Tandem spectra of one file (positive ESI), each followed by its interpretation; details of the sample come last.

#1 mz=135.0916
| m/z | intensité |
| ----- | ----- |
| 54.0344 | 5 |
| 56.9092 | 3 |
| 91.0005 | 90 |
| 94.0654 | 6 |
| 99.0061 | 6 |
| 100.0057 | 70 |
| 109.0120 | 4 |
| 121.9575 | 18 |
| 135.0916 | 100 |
By mass alone: 94.0654 C6H8N+, 54.0344 C3H4N+. RT = 6.5 min

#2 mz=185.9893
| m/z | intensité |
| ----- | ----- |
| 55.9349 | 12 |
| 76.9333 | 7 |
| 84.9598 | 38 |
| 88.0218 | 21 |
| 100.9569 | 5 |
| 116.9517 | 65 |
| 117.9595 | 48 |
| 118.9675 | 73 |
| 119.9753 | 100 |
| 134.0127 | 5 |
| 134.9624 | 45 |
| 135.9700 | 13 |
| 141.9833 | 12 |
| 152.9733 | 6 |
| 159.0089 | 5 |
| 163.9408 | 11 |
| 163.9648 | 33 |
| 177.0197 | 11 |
Reads as inorganic or metal-containing ion. Confidence 0.80. RT = 4.4 min

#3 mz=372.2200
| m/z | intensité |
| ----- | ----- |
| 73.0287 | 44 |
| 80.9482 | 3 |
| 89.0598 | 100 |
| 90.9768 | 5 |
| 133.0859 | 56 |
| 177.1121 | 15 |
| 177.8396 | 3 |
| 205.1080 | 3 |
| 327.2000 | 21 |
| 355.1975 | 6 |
Neutral losses: CH3NO to 327.2000. Formula candidates: C19H34NO4S+ 0.89. Top candidate: [M+H]+ of C19H33NO4S. Assuming C19H34NO4S+: peaks explained: 327.2000 C18H31O3S+, 73.0287 C3H5O2+. RT = 5.9 min

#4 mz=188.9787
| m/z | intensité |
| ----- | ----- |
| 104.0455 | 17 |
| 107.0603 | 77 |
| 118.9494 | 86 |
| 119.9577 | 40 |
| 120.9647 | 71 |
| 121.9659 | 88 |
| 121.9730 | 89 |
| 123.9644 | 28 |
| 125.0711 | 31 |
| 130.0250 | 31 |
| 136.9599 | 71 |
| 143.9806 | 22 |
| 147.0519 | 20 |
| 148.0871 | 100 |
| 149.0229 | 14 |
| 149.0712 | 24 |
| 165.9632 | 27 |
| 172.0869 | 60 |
Reads as inorganic or metal-containing ion. Confidence 0.80. RT = 5.2 min

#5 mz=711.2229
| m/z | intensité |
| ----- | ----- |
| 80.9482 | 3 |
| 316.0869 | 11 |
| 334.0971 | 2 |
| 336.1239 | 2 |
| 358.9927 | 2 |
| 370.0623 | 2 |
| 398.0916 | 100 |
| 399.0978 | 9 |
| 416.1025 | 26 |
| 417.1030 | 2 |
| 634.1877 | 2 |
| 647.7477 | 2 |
Formula candidates: C31H39N2O17+ 0.20. RT = 3.8 min

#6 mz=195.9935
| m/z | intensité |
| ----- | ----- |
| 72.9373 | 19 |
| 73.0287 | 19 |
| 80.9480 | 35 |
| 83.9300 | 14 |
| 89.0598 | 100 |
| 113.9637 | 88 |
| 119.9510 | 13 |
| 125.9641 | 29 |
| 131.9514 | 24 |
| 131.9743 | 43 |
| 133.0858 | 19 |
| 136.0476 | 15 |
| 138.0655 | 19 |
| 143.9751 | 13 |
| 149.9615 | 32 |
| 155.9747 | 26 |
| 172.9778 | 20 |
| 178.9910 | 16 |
Reads as inorganic or metal-containing ion. Confidence 0.80. RT = 5.4 min

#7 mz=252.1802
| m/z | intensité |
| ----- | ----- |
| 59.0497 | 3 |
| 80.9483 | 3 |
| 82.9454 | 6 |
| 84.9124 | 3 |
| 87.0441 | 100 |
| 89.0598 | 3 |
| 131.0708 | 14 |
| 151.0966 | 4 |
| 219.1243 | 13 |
Tentative composition C11H26NO5+. Confidence 0.89. RT = 2.9 min.
Peaks: 131.0708: C6H11O3+ | 87.0441: C4H7O2+

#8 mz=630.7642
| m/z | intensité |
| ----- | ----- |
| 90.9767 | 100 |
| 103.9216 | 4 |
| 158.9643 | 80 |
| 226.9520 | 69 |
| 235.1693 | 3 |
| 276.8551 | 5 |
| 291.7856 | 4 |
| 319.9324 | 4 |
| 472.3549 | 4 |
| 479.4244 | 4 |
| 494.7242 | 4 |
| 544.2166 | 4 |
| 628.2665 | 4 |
Reads as inorganic or metal-containing ion. Confidence 0.80. RT = 8.0 min

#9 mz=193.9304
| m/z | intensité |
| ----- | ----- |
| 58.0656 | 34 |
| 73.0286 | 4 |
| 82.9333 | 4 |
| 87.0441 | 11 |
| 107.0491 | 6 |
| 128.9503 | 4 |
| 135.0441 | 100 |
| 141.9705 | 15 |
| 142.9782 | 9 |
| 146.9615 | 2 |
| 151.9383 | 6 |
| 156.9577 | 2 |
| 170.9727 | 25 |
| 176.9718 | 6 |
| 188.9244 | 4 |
Unassigned. RT = 8.7 min

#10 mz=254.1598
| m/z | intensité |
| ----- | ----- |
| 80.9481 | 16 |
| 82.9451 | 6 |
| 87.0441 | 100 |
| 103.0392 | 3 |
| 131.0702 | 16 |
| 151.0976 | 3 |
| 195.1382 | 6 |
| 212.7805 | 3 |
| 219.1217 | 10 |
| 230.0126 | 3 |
Formula candidates: C10H24NO6+ 0.44. RT = 4.7 min

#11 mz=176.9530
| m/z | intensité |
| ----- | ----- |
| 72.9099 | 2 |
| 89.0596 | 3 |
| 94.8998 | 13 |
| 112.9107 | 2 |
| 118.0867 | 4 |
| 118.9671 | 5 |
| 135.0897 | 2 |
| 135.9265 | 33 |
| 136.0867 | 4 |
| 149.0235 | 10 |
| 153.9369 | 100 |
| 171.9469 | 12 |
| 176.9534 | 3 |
Reads as inorganic or metal-containing ion. Confidence 0.80. RT = 5.1 min

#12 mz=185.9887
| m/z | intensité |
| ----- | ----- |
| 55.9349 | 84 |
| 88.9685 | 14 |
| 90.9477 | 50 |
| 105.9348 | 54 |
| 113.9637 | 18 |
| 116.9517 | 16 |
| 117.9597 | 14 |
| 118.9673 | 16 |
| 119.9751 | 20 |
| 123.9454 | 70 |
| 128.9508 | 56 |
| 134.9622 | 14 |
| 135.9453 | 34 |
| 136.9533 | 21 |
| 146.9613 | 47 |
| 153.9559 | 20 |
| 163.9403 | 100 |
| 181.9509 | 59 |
Reads as inorganic or metal-containing ion. Confidence 0.80. RT = 9.0 min

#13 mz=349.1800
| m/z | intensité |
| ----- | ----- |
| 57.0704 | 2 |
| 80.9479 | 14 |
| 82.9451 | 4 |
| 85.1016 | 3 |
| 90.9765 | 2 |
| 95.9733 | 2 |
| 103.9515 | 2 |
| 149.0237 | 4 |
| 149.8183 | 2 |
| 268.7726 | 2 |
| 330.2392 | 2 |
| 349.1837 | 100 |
By mass alone: 85.1016 C6H13+, 57.0704 C4H9+. RT = 5.6 min

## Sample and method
Acquired on: Q Exactive
Preparation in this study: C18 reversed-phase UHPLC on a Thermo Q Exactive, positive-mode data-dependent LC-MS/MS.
Material: standard mix
Method: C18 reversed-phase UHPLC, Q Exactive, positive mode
Run type: standard
Study: EMP 500 Metabolomics
MassIVE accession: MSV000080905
